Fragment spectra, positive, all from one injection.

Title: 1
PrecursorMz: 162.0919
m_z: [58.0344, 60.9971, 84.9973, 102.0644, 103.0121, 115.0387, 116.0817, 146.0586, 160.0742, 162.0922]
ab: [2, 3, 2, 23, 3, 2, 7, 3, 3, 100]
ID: Unassigned. RT = 0.3 min

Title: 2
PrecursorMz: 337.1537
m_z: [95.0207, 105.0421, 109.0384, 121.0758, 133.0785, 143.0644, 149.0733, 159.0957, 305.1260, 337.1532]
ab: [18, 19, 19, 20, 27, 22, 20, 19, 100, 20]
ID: Losses from the precursor: CH4O to 305.1260. RT = 0.5 min

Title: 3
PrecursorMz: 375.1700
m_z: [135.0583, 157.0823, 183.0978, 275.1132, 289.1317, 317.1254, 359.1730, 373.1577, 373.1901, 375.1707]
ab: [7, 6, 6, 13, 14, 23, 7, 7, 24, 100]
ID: Unassigned. RT = 0.7 min

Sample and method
Source: Sarcophyton glaucum
MS platform: maXis
Preparation in this study: Dried coral extracted with dichloromethane-methanol (1:1); reverse-phase C18 LC, ESI positive mode on a Bruker maXis QTOF.
Study design: Extracts of soft corals collected around an island in Indonesia were profiled by LC-MS/MS for molecular networking of diterpenoids such as cembranes. Samples are individual coral colonies plus reference samples, with no experimental intervention.
Method: C18 reverse phase, ESI positive, maXis
Setting: marine, 5-30 m depth
Material: soft coral, dried
Extract: dichloromethane-methanol (1:1)
Project: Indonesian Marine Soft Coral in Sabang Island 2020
Keywords: Diterpenoid, Cembrane, Sabang Island
